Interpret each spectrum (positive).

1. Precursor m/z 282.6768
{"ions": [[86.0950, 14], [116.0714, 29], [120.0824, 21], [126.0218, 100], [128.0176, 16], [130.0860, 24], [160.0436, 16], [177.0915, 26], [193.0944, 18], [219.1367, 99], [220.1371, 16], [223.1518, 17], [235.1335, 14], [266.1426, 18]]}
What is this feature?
No confident formula. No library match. Retention 3.1 min.

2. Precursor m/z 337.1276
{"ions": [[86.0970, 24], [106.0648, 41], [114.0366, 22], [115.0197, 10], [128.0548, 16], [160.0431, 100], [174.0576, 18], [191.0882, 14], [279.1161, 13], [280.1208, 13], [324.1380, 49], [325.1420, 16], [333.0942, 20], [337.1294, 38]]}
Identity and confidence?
Fragments with one fitting formula: 106.0648 C7H8N+, 86.0970 C5H12N+. No confident formula. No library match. Retention 3.5 min.

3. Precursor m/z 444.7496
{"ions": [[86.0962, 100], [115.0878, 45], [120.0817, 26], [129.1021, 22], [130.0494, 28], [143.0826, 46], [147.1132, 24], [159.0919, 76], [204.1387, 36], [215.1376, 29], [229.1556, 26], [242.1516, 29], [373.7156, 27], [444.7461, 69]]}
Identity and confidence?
Fragments with one fitting formula: 159.0919 C10H11N2+, 130.0494 C5H8NO3+, 86.0962 C5H12N+. No confident formula. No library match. Retention 3.2 min.

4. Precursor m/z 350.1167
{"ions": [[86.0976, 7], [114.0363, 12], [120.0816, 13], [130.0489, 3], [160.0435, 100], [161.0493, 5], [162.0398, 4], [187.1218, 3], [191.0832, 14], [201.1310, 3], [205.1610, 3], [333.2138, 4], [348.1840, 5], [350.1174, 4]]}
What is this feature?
Tentatively Ampicillin, CC1(C)SC2C(NC(=O)C(N)c3ccccc3)C(=O)N2C1C(=O)O or a related isomer (C16H19N3O4S, [M+H]+). A better scan would help confirm this. Retention 3.4 min.
Structure candidates for C16H19N3O4S [M+H]+, most likely first: Ampicillin, CC1(C)SC2C(NC(=O)C(N)c3ccccc3)C(=O)N2C1C(=O)O 0.53; Penicillin T, CC1(C)SC2C(NC(=O)Cc3ccc(N)cc3)C(=O)N2C1C(=O)O 0.03; CC1(C)SC(C2NC(=O)C(c3ccccc3)NC2=O)NC1C(=O)O 0.03; none of these 0.41

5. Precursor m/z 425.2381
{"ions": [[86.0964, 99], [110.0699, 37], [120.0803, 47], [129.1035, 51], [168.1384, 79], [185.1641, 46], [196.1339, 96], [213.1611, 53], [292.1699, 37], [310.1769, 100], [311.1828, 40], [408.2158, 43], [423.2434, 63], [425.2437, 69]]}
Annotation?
Fragments with one fitting formula: 168.1384 C10H18NO+, 120.0803 C8H10N+, 86.0964 C5H12N+. No confident formula. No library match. Retention 3.2 min.

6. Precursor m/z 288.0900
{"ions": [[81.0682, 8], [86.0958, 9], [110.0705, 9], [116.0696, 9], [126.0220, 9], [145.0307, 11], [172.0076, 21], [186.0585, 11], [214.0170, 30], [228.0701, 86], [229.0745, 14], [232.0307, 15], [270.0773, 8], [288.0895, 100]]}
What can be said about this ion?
Losses from the precursor: C2H4O2 to 228.0701. Best ion formula, uncertain: C12H18NO5S+. A better scan would help confirm this. Retention 3.4 min.

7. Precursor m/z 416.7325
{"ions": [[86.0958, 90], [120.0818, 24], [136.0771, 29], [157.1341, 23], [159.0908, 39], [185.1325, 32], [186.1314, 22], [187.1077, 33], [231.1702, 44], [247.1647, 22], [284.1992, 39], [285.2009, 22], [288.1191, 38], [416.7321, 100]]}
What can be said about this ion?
Fragments with one fitting formula: 159.0908 C10H11N2+, 157.1341 C8H17N2O+, 86.0958 C5H12N+. No confident formula. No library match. Retention 3.1 min.

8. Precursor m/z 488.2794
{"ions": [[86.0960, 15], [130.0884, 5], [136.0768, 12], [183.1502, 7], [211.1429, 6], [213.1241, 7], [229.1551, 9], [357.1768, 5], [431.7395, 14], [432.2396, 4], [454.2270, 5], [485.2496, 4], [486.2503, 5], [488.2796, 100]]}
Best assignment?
Fragments with one fitting formula: 86.0960 C5H12N+. No confident formula. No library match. Retention 3.1 min.

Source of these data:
Source: Mus musculus
Instrument: maXis
Preparation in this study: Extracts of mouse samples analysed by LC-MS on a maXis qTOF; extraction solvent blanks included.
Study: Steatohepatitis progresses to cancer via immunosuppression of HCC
